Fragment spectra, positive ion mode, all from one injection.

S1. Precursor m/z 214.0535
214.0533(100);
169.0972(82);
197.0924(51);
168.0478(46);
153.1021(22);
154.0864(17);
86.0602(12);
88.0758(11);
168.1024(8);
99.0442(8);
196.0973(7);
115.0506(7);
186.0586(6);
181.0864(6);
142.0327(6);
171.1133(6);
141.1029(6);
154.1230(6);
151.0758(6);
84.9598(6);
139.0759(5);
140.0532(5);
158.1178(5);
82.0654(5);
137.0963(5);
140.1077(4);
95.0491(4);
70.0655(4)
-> Best ion formula, uncertain: C9H12NO3S+. A better scan would help confirm this. Retention 1.7 min.

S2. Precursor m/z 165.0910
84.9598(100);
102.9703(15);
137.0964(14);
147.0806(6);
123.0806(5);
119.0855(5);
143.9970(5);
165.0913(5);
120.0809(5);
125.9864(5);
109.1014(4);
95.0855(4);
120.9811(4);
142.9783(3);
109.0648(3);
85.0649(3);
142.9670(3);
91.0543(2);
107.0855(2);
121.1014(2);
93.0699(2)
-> Composition C10H13O2+; not identified further. May be an in-source fragment. Much of the strong signal is not assigned to this ion. Retention 1.7 min.

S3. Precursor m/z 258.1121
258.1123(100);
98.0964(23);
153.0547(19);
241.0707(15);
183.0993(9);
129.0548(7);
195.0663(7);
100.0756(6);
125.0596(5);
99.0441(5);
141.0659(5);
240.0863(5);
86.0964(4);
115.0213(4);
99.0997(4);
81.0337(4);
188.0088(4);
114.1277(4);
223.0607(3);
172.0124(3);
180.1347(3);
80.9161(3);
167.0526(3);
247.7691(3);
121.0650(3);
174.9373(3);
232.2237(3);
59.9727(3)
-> Fragments with one fitting formula: 153.0547 C8H9O3+, 129.0548 C6H9O3+, 125.0596 C7H9O2+, 121.0650 C8H9O+, 114.1277 C7H16N+, 100.0756 C5H10NO+, 99.0441 C5H7O2+, 86.0964 C5H12N+, 81.0337 C5H5O+. Possible markers: 86.0964 (leucine or isoleucine immonium). Retention 1.7 min.

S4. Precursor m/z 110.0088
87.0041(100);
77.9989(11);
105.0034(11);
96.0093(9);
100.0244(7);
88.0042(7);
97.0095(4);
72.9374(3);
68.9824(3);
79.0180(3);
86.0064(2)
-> Probably not a sample metabolite as such: magnesium adduct ion, MgC3H4NO2+. Retention 1.8 min.

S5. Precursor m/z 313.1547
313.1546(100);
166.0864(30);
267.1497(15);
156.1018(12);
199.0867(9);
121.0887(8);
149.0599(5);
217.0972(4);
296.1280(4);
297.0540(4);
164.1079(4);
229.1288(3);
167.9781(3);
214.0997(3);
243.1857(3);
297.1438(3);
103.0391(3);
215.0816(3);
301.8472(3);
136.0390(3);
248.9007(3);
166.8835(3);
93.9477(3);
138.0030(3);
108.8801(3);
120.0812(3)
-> Likely Phe-Phe, NC(Cc1ccccc1)C(=O)NC(Cc1ccccc1)C(=O)O or a close isomer (C18H20N2O3, [M+H]+). Likely class: Carboxylic acids and derivatives. Retention 1.8 min.
Ranked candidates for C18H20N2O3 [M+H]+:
- 0.46 Phe-Phe, NC(Cc1ccccc1)C(=O)NC(Cc1ccccc1)C(=O)O
- 0.54 none of these
Fragment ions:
- 103.0391 = C4H7O3+
- 120.0812 = C8H10N+
- 121.0887 = C8H11N+•
- 136.0390 = C7H6NO2+
- 149.0599 = C9H9O2+
- 156.1018 = C8H14NO2+
- 164.1079 = C10H14NO+
- 166.0864 = C9H12NO2+
- 199.0867 = C12H11N2O+
- 214.0997 = C14H14O2+•
- 215.0816 = C12H11N2O2+ (loss of C6H10O)
- 217.0972 = C12H13N2O2+ (loss of C6H8O)
- 267.1497 = C17H19N2O+ (loss of CH2O2)
- 296.1280 = C18H18NO3+ (loss of NH3)
- 313.1546 = precursor

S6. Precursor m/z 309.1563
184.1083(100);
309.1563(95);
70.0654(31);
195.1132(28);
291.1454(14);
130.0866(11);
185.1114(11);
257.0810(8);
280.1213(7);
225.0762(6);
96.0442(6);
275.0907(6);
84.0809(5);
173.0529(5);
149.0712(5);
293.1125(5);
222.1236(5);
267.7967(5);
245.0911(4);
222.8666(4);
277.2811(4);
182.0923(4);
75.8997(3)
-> C14H21N4O4+; most likely C14H20N4O4 as [M+H]+. No structure assigned. Retention 1.8 min.
Ranked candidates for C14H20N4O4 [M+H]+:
- 0.26 O=C1NCC(=O)N2CCCC2C(=O)NCC(=O)N2CCCC12
- 0.08 O=C1CNC(=O)C2CCCN2C(=O)C2CCCN2C(=O)CN1 (in silico)
- 0.66 none of these
Fragment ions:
- 70.0654 = C4H8N+
- 84.0809 = C5H10N+
- 96.0442 = C5H6NO+
- 130.0866 = C6H12NO2+
- 149.0712 = C8H9N2O+
- 184.1083 = C8H14N3O2+
- 195.1132 = C10H15N2O2+
- 222.1236 = C11H16N3O2+ (loss of C3H5NO2)
- 291.1454 = C14H19N4O3+ (loss of H2O)
- 309.1563 = precursor

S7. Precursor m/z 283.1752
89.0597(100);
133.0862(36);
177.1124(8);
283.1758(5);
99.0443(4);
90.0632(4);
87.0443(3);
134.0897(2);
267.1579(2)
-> Likely Hexaethylene glycol, OCCOCCOCCOCCOCCOCCO (C12H26O7, [M+H]+). Likely class: Organooxygen compounds. Retention 1.9 min.
Ranked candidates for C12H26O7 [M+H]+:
- 0.82 Hexaethylene glycol, OCCOCCOCCOCCOCCOCCO
- 0.18 none of these
Fragment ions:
- 89.0597 = C4H9O2+ from *CCOCCO
- 99.0443 = C5H7O2+
- 133.0862 = C6H13O3+ from *CCOCCOCCO
- 177.1124 = C8H17O4+ from *CCOCCOCCOCCO
- 283.1758 = precursor

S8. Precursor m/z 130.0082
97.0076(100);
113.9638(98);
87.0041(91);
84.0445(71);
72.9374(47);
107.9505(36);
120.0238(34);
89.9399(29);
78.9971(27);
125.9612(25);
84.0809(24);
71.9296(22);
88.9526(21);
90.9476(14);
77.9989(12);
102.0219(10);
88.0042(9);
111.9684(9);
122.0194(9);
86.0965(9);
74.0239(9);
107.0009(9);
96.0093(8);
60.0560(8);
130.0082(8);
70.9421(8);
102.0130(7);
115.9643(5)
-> Unassigned. Retention 1.9 min.

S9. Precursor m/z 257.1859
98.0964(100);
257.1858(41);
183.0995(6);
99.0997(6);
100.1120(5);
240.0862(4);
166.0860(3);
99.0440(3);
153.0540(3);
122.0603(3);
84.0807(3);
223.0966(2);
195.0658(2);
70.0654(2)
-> C13H25N2O3+; most likely C13H24N2O3 as [M+H]+. No structure assigned. Likely class: Carboxylic acids and derivatives. A better scan would help confirm this. Retention 1.9 min.
Ranked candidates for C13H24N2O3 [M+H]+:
- 0.08 3-methyl-2-(3-piperidin-1-ylpropanoylamino)butanoic acid, CC(C)C(NC(=O)CCN1CCCCC1)C(=O)O
- 0.06 4-methyl-2-[(2-piperidin-1-ylacetyl)amino]pentanoic acid, CC(C)CC(NC(=O)CN1CCCCC1)C(=O)O
- 0.04 3-methyl-2-[(2-piperidin-1-ylacetyl)amino]pentanoic acid, CCC(C)C(NC(=O)CN1CCCCC1)C(=O)O
- 0.82 none of these
Fragment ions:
- 98.0964 = C6H12N+
- 100.1120 = C6H14N+
- 257.1858 = precursor

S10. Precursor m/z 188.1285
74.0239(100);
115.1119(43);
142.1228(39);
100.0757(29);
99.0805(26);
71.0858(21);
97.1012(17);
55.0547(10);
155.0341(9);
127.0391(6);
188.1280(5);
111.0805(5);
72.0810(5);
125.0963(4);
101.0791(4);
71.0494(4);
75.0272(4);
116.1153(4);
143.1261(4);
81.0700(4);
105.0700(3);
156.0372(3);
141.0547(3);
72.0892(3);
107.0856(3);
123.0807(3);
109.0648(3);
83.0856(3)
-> Tentatively 2-amino-4-oxononanoic acid, CCCCCC(=O)CC(N)C(=O)O (C9H17NO3, [M+H]+). Retention 1.9 min.
Ranked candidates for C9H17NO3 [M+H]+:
- 0.68 2-amino-4-oxononanoic acid, CCCCCC(=O)CC(N)C(=O)O
- 0.32 none of these
Fragment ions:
- 55.0547 = C4H7+
- 71.0858 = C5H11+
- 72.0810 = C4H10N+
- 74.0239 = C2H4NO2+
- 97.1012 = C7H13+ (loss of C2H5NO3)
- 99.0805 = C6H11O+ (loss of C3H7NO2)
- 100.0757 = C5H10NO+ (loss of C4H8O2)
- 111.0805 = C7H11O+ (loss of C2H7NO2)
- 115.1119 = C7H15O+ (loss of C2H3NO2)
- 125.0963 = C8H13O+ (loss of CH5NO2)
- 142.1228 = C8H16NO+ (loss of CH2O2)
- 188.1280 = precursor

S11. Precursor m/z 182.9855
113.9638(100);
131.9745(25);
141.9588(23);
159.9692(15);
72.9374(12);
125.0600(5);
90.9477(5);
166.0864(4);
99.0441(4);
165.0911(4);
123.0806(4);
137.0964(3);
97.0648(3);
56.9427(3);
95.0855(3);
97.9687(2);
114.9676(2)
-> Reads as inorganic or metal-containing ion. Retention 1.9 min.

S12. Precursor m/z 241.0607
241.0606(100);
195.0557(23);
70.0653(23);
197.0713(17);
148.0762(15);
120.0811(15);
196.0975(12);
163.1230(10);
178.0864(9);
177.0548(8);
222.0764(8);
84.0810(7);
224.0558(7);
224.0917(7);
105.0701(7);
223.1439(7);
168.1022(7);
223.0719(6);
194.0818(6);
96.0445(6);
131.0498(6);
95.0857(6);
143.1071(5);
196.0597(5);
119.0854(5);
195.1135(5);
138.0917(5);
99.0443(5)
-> C13H9N2O3+; most likely C13H8N2O3 as [M+H]+. No structure assigned. Retention 1.9 min.

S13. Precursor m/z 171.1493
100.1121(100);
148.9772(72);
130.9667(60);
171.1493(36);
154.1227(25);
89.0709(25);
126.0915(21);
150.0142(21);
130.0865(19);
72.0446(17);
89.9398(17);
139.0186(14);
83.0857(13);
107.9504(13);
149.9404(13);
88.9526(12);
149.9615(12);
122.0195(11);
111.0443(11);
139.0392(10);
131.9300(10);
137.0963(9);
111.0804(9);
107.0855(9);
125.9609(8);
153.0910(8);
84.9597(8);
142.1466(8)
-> C9H19N2O+; most likely C9H18N2O as [M+H]+. No structure assigned. Much of the strong signal is not assigned to this ion. Retention 1.9 min.

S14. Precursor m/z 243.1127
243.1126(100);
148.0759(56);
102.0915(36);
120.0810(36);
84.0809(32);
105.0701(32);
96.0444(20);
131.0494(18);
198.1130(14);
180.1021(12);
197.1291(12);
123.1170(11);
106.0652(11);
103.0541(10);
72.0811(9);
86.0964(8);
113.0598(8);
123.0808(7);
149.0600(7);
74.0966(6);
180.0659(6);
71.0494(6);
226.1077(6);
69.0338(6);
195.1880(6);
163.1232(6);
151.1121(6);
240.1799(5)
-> Best ion formula, uncertain: C14H15N2O2+. Retention 1.9 min.
Ranked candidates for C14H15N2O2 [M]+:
- 0.13 CC(C(=O)Nc1ccccc1)[n+]1cccc(O)c1 (in silico)
- 0.87 none of these
Fragment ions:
- 69.0338 = C4H5O+
- 71.0494 = C4H7O+
- 72.0811 = C4H10N+
- 84.0809 = C5H10N+
- 96.0444 = C5H6NO+
- 103.0541 = C8H7+
- 105.0701 = C8H9+
- 106.0652 = C7H8N+
- 113.0598 = C6H9O2+
- 120.0810 = C8H10N+
- 123.0808 = C8H11O+
- 131.0494 = C9H7O+
- 148.0759 = C9H10NO+ (loss of C5H5NO)
- 149.0600 = C9H9O2+ (loss of C5H6N2)
- 243.1126 = precursor

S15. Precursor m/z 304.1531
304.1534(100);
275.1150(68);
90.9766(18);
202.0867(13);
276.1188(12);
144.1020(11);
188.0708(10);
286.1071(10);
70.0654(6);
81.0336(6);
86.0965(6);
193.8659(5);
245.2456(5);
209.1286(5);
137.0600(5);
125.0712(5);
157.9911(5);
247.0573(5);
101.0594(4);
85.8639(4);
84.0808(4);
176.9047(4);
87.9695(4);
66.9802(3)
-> Best ion formula, uncertain: C17H22NO4+. A better scan would help confirm this. Retention 1.9 min.
Fragment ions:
- 70.0654 = C4H8N+
- 81.0336 = C5H5O+
- 84.0808 = C5H10N+
- 86.0965 = C5H12N+
- 101.0594 = C5H9O2+
- 137.0600 = C8H9O2+
- 144.1020 = C7H14NO2+
- 188.0708 = C11H10NO2+
- 202.0867 = C12H12NO2+
- 275.1150 = C15H17NO4+•
- 304.1534 = precursor

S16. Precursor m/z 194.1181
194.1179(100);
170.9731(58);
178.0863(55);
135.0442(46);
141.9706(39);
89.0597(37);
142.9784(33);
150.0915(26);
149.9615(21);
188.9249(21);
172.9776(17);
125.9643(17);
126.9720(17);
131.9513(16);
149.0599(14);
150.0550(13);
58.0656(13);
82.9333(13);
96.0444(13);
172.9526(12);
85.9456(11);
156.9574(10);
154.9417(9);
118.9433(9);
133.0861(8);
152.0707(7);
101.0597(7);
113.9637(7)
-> Best ion formula, uncertain: C11H16NO2+. A better scan would help confirm this. Retention 1.9 min.

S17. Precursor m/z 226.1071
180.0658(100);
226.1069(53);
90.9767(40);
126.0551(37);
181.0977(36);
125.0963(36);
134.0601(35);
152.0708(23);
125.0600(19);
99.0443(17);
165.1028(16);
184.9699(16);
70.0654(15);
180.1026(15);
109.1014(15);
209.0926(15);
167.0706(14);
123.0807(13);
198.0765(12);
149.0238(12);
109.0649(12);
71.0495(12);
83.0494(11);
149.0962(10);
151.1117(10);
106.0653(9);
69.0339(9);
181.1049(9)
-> C11H16NO4+; most likely C11H15NO4 as [M+H]+. No structure assigned. Retention 1.9 min.
Fragment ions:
- 69.0339 = C4H5O+
- 70.0654 = C4H8N+
- 71.0495 = C4H7O+
- 83.0494 = C5H7O+
- 99.0443 = C5H7O2+
- 106.0653 = C7H8N+
- 109.0649 = C7H9O+
- 109.1014 = C8H13+
- 123.0807 = C8H11O+
- 125.0600 = C7H9O2+
- 125.0963 = C8H13O+
- 126.0551 = C6H8NO2+
- 134.0601 = C8H8NO+ (loss of C3H8O3)
- 149.0238 = C8H5O3+ (loss of C3H11NO)
- 149.0962 = C10H13O+ (loss of CH3NO3)
- 151.1117 = C10H15O+ (loss of CHNO3)
- 152.0708 = C8H10NO2+ (loss of C3H6O2)
- 167.0706 = C9H11O3+ (loss of C2H5NO)
- 180.0658 = C9H10NO3+ (loss of C2H6O)
- 180.1026 = C10H14NO2+ (loss of CH2O2)
- 198.0765 = C9H12NO4+ (loss of C2H4)
- 226.1069 = precursor

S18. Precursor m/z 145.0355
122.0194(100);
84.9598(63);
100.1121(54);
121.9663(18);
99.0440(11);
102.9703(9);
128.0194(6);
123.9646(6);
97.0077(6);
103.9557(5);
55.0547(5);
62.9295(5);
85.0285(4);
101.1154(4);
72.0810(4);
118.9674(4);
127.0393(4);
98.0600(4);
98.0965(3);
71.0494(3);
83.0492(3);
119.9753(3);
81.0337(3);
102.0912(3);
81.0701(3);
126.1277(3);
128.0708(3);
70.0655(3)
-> Fragments with one fitting formula: 99.0440 C5H7O2+. Retention 2.0 min.

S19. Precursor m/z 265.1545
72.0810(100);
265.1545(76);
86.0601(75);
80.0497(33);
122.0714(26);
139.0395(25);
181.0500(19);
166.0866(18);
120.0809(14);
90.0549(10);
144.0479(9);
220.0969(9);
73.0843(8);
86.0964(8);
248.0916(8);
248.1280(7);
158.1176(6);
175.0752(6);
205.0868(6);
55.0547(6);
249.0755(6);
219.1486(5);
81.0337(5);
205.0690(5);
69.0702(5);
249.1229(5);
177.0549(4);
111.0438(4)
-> Tentatively Valylphenylalanine, CC(C)C(N)C(=O)NC(Cc1ccccc1)C(=O)O or a related isomer (C14H20N2O3, [M+H]+). Retention 2.0 min.
Ranked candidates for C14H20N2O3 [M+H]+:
- 0.42 Valylphenylalanine, CC(C)C(N)C(=O)NC(Cc1ccccc1)C(=O)O
- 0.58 none of these
Fragment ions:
- 55.0547 = C4H7+
- 69.0702 = C5H9+
- 72.0810 = C4H10N+
- 80.0497 = C5H6N+
- 81.0337 = C5H5O+
- 86.0601 = C4H8NO+
- 86.0964 = C5H12N+
- 90.0549 = C3H8NO2+
- 111.0438 = C6H7O2+
- 120.0809 = C8H10N+
- 139.0395 = C7H7O3+
- 158.1176 = C8H16NO2+
- 166.0866 = C9H12NO2+ (loss of C5H9NO)
- 175.0752 = C11H11O2+ (loss of C3H10N2O)
- 177.0549 = C10H9O3+ (loss of C4H12N2)
- 205.0868 = C12H13O3+ (loss of C2H8N2)
- 219.1486 = C13H19N2O+ (loss of CH2O2)
- 220.0969 = C12H14NO3+ (loss of C2H7N)
- 248.1280 = C14H18NO3+ (loss of NH3)
- 249.1229 = C13H17N2O3+ (loss of CH4)
- 265.1545 = precursor

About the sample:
Source: Homo sapiens
Mass spectrometer: Q Exactive
Method: positive mode, Q Exactive
Material: stool
Clinical group: schizophrenia
Data set: Schizophrenia and aging study
